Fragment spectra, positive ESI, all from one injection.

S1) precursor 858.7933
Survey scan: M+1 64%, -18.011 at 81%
67.055 (191, C5H7+), 69.071 (255, C5H9+), 71.086 (999, C5H11+), 79.055 (41, C6H7+), 81.071 (308, C6H9+), 83.086 (336, C6H11+), 85.102 (724, C6H13+), 93.070 (77, C7H9+), 95.086 (369, C7H11+), 97.102 (280, C7H13+), 99.081 (118, C6H11O+), 99.117 (98, C7H15+), 107.086 (73, C8H11+), 109.102 (222, C8H13+), 111.117 (119, C8H15+), 113.133 (50, C8H17+), 119.086 (44, C9H11+), 121.102 (137), 123.117 (131), 133.101 (51, C10H13+), 135.117 (112), 137.133 (70), 147.117 (47, C11H15+), 149.133 (70), 161.133 (52, C12H17+), 163.148 (51, C12H19+), 261.222 (160, C18H29O+), 262.225 (76), 263.237 (52, C18H31O+), 313.274 (41), 561.525 (315, C37H69O3+), 573.489 (57, C37H65O4+), 580.539 (44), 599.505 (110), 601.516 (55), 602.524 (59)
ID: Ion formula probably C55H104NO5+. It comes off at 21.2 min. Energy setting: 27.5.

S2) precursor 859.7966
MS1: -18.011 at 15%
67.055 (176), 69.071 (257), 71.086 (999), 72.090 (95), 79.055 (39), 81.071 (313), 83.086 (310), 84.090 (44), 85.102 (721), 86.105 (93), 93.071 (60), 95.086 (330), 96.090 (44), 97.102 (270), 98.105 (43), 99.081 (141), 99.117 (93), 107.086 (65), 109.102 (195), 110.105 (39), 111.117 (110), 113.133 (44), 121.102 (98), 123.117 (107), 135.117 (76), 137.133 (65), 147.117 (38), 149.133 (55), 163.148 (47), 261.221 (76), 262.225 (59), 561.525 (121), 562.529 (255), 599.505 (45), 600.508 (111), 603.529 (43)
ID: Low-mass fragments fit 111.117 C8H15+, 109.102 C8H13+, 107.086 C8H11+, 99.117 C7H15+, 99.081 C6H11O+, 97.102 C7H13+, 95.086 C7H11+, 93.071 C7H9+, 85.102 C6H13+, 83.086 C6H11+, 81.071 C6H9+, 71.086 C5H11+, 69.071 C5H9+, 67.055 C5H7+. It comes off at 21.2 min. Energy setting: 27.5.

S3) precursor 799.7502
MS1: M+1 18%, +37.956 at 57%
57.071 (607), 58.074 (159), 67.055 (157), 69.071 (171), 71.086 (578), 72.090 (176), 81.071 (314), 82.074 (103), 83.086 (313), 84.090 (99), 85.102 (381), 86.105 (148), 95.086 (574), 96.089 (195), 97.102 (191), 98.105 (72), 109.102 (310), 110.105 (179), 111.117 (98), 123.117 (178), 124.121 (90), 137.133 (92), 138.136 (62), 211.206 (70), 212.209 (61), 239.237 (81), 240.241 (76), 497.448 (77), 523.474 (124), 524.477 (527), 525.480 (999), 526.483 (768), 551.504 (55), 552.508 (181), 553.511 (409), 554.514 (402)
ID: Low-mass fragments fit 111.117 C8H15+, 109.102 C8H13+, 97.102 C7H13+, 95.086 C7H11+, 85.102 C6H13+, 83.086 C6H11+, 81.071 C6H9+, 71.086 C5H11+, 69.071 C5H9+, 67.055 C5H7+, 57.071 C4H9+. It comes off at 21.2 min. Energy setting: 27.5.

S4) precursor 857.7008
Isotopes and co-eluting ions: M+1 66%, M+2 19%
67.055 (480, C5H7+), 69.071 (360, C5H9+), 71.086 (846, C5H11+), 79.055 (136, C6H7+), 81.071 (855, C6H9+), 83.086 (479, C6H11+), 85.102 (565, C6H13+), 93.071 (235, C7H9+), 95.086 (999, C7H11+), 97.102 (376, C7H13+), 105.070 (144, C8H9+), 107.086 (241, C8H11+), 109.102 (673, C8H13+), 111.117 (145, C8H15+), 119.086 (191, C9H11+), 121.102 (405), 123.117 (363), 131.086 (135, C10H11+), 133.101 (187, C10H13+), 135.117 (325), 137.133 (165), 147.117 (141, C11H15+), 149.133 (228), 159.117 (155, C12H15+), 161.133 (139, C12H17+), 243.211 (162, C18H27+), 261.222 (979, C18H29O+), 313.274 (296, C19H37O3+), 317.248 (182, C21H33O2+), 527.483 (153), 545.494 (138, C36H65O3+), 573.490 (173, C37H65O4+), 579.536 (254, C37H71O4+), 599.505 (159), 600.508 (375), 601.521 (368, C39H69O4+)
ID: Ion formula probably C52H98KO6+. It comes off at 21.2 min. Energy setting: 27.5.

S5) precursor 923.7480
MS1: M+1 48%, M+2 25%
67.055 (399, C5H7+), 69.071 (373, C5H9+), 71.086 (881, C5H11+), 79.055 (161, C6H7+), 81.071 (798, C6H9+), 83.086 (667, C6H11+), 85.102 (559, C6H13+), 90.092 (176), 91.055 (129, C7H7+), 93.071 (126, C7H9+), 95.086 (829, C7H11+), 96.964 (999), 97.102 (518, C7H13+), 104.108 (434), 107.086 (253, C8H11+), 109.102 (527, C8H13+), 111.118 (141, C8H15+), 119.086 (190, C9H11+), 121.102 (404), 123.117 (292), 135.117 (227), 137.133 (146), 147.117 (129, C11H15+), 149.133 (280), 161.132 (161, C12H17+), 175.148 (125, C13H19+), 203.180 (167, C15H23+), 239.237 (192), 265.253 (187, C18H33O+), 315.268 (253), 321.241 (150), 577.519 (254), 578.523 (370, C39H71K+•), 603.532 (137, C41H72K+), 650.544 (169, C42H75KO2+•), 855.736 (741)
ID: Composition C57H104KO6+; not identified further. Another ion of the same compound would help confirm this. It comes off at 21.3 min. Energy setting: 27.5.

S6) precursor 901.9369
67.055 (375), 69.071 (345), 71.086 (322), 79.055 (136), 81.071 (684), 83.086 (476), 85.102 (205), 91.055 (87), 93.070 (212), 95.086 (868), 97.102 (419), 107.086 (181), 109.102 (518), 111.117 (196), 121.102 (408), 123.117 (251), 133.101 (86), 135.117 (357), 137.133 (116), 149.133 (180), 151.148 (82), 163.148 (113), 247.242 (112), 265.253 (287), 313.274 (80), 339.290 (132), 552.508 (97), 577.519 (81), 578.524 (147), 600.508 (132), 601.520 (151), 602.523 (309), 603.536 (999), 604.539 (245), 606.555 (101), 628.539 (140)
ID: Low-mass fragments fit 151.148 C11H19+, 133.101 C10H13+, 111.117 C8H15+, 109.102 C8H13+, 107.086 C8H11+, 97.102 C7H13+, 95.086 C7H11+, 93.070 C7H9+, 91.055 C7H7+, 85.102 C6H13+, 83.086 C6H11+, 81.071 C6H9+, 79.055 C6H7+, 71.086 C5H11+, 69.071 C5H9+, 67.055 C5H7+. The spectrum may be mixed. It comes off at 21.4 min. Energy setting: 27.5.

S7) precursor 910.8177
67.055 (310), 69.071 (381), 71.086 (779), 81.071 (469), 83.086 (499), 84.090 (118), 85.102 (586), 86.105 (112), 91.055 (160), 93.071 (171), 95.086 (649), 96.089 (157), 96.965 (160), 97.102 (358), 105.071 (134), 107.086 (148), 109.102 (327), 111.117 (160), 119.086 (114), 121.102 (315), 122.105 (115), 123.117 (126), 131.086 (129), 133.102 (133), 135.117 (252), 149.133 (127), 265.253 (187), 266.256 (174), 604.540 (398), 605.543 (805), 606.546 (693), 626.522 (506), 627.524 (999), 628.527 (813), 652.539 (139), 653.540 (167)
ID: Low-mass fragments fit 133.102 C10H13+, 131.086 C10H11+, 119.086 C9H11+, 111.117 C8H15+, 109.102 C8H13+, 107.086 C8H11+, 105.071 C8H9+, 97.102 C7H13+, 95.086 C7H11+, 93.071 C7H9+, 91.055 C7H7+, 85.102 C6H13+, 83.086 C6H11+, 81.071 C6H9+, 71.086 C5H11+, 69.071 C5H9+, 67.055 C5H7+. Commonly read as 91.055 (benzyl or tropylium), though other structures fit. The spectrum may be mixed. It comes off at 21.4 min. Energy setting: 27.5.

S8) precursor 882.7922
67.055 (396, C5H7+), 69.071 (340, C5H9+), 71.086 (169, C5H11+), 79.055 (169, C6H7+), 81.071 (500, C6H9+), 83.086 (353, C6H11+), 85.102 (129, C6H13+), 91.055 (325, C7H7+), 93.071 (236, C7H9+), 95.086 (665, C7H11+), 97.065 (86, C6H9O+), 97.102 (242, C7H13+), 105.070 (214, C8H9+), 107.086 (172, C8H11+), 109.102 (312, C8H13+), 111.117 (130, C8H15+), 117.070 (104, C9H9+), 119.086 (325, C9H11+), 121.102 (365), 123.117 (128), 131.086 (132, C10H11+), 133.101 (252, C10H13+), 135.117 (285), 145.101 (95, C11H13+), 147.117 (117, C11H15+), 149.133 (122), 171.117 (87, C13H15+), 203.180 (287, C15H23+), 240.269 (195, C16H34N+), 265.253 (162), 313.274 (206, C19H37O3+), 339.290 (999, C21H39O3+), 578.524 (118), 599.504 (150), 600.506 (142), 625.520 (603, C41H69O4+)
ID: Ion formula probably C57H104NO5+. It comes off at 21.4 min. Energy setting: 27.5.

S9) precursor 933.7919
67.055 (73, C5H7+), 69.071 (58, C5H9+), 81.071 (115, C6H9+), 82.074 (14), 83.086 (72, C6H11+), 93.070 (25, C7H9+), 95.086 (119, C7H11+), 96.090 (23), 97.102 (53, C7H13+), 107.086 (21, C8H11+), 109.102 (80, C8H13+), 110.105 (15), 111.117 (33, C8H15+), 121.102 (53), 123.117 (45), 135.117 (51), 137.133 (23), 149.133 (25), 163.149 (14, C12H19+), 247.243 (16, C18H31+), 263.238 (14, C18H31O+), 265.254 (29, C18H33O+), 601.520 (63), 603.535 (63, C37H72NaO4+), 604.534 (17), 623.502 (91, C39H68NaO4+), 625.518 (67, C39H70NaO4+), 629.551 (131), 631.565 (44, C39H76NaO4+), 632.564 (17), 633.566 (28, C44H73O2+), 634.575 (24), 649.512 (14), 651.533 (195, C41H72NaO4+), 653.549 (57, C41H74NaO4+), 933.789 (999, precursor)
ID: Ion formula probably C59H106NaO6+. It comes off at 21.4 min. Energy setting: 27.5.

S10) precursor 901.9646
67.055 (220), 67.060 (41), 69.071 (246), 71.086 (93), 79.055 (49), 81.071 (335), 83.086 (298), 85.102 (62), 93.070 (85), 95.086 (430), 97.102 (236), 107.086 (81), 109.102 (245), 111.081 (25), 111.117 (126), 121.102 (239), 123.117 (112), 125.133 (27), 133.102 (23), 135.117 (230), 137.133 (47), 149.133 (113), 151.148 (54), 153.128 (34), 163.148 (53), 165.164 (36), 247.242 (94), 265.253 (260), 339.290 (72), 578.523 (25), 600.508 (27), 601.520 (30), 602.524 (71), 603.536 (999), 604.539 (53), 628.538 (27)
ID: Low-mass fragments fit 163.148 C12H19+, 151.148 C11H19+, 111.117 C8H15+, 109.102 C8H13+, 107.086 C8H11+, 97.102 C7H13+, 95.086 C7H11+, 93.070 C7H9+, 85.102 C6H13+, 83.086 C6H11+, 81.071 C6H9+, 71.086 C5H11+, 69.071 C5H9+, 67.055 C5H7+. The spectrum may be mixed. It comes off at 21.4 min. Energy setting: 27.5.

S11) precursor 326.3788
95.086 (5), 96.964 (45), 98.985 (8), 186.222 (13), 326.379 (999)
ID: Ion formula probably C22H48N+. A better scan would help confirm this. It comes off at 21.4 min. Energy setting: 27.5.

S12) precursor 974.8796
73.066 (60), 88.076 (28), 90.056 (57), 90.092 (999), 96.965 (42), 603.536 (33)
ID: Low-mass fragments fit 90.092 C4H12NO+, 90.056 C3H8NO2+, 73.066 C4H9O+. It comes off at 21.4 min. Energy setting: 27.5.

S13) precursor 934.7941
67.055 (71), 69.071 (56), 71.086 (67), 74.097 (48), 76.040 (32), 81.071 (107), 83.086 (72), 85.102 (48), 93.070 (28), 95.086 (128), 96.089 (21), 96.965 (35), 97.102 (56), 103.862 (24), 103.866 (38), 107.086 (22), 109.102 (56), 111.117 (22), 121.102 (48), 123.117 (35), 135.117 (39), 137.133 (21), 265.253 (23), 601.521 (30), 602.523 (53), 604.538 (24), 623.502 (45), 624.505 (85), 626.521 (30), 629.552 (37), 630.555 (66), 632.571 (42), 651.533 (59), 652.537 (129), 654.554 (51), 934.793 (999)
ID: Low-mass fragments fit 111.117 C8H15+, 109.102 C8H13+, 107.086 C8H11+, 97.102 C7H13+, 95.086 C7H11+, 93.070 C7H9+, 85.102 C6H13+, 83.086 C6H11+, 81.071 C6H9+, 76.040 C2H6NO2+, 74.097 C4H12N+, 71.086 C5H11+, 69.071 C5H9+, 67.055 C5H7+. It comes off at 21.5 min. Energy setting: 27.5.

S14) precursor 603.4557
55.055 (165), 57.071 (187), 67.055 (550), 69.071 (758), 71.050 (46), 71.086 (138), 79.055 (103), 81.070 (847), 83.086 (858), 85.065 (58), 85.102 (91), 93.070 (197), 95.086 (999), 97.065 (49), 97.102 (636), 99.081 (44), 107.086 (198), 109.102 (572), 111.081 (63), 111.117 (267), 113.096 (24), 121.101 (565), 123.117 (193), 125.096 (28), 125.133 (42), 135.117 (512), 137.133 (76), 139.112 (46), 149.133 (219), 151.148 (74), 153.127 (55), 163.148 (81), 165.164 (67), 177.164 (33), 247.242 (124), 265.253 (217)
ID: Low-mass fragments fit 111.117 C8H15+, 111.081 C7H11O+, 109.102 C8H13+, 107.086 C8H11+, 97.102 C7H13+, 95.086 C7H11+, 93.070 C7H9+, 85.102 C6H13+, 85.065 C5H9O+, 83.086 C6H11+, 81.070 C6H9+, 79.055 C6H7+, 71.086 C5H11+, 69.071 C5H9+, 67.055 C5H7+, 57.071 C4H9+, 55.055 C4H7+. Ranked ion formulas (unconfirmed): C44H59O+ (89% of fragment height). The spectrum may be mixed. It comes off at 21.5 min. Energy setting: 27.5.

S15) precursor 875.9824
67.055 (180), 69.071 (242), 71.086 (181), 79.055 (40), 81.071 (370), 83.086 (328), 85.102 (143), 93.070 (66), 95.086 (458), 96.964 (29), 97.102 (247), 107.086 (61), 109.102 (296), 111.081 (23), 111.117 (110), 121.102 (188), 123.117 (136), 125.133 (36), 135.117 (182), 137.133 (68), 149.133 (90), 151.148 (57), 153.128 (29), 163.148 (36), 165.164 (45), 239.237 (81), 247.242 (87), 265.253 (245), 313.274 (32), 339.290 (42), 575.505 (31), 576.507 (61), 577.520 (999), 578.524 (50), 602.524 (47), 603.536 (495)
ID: Low-mass fragments fit 151.148 C11H19+, 111.117 C8H15+, 109.102 C8H13+, 107.086 C8H11+, 97.102 C7H13+, 95.086 C7H11+, 93.070 C7H9+, 85.102 C6H13+, 83.086 C6H11+, 81.071 C6H9+, 71.086 C5H11+, 69.071 C5H9+, 67.055 C5H7+. The spectrum may be mixed. It comes off at 21.5 min. Energy setting: 27.5.

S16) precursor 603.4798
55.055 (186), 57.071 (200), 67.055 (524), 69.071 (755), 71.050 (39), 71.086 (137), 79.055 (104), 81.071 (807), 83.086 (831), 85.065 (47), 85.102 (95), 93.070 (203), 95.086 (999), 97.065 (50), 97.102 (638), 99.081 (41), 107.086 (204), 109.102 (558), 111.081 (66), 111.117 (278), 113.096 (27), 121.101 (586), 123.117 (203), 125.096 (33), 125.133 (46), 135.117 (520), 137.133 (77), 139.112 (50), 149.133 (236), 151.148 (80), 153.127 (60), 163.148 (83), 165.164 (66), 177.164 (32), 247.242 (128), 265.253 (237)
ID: Low-mass fragments fit 111.117 C8H15+, 111.081 C7H11O+, 109.102 C8H13+, 107.086 C8H11+, 97.102 C7H13+, 95.086 C7H11+, 93.070 C7H9+, 85.102 C6H13+, 83.086 C6H11+, 81.071 C6H9+, 79.055 C6H7+, 71.086 C5H11+, 69.071 C5H9+, 67.055 C5H7+, 57.071 C4H9+, 55.055 C4H7+. Ranked ion formulas (unconfirmed): C41H63O3+ (89% of fragment height). The spectrum may be mixed. It comes off at 21.5 min. Energy setting: 27.5.

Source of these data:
Organism: Homo sapiens
Acquired on: Thermo Q Exactive Orbitrap
Extract: hexane phase (neutral lipids)
Material: adipose tissue
Clinical group: healthy
Sample: sample source: Abdominal WAT; chromatography: Reversed phase; Thermo Accucore C18 (150 x 2.1mm,2.6um); extraction phase: HEX
Data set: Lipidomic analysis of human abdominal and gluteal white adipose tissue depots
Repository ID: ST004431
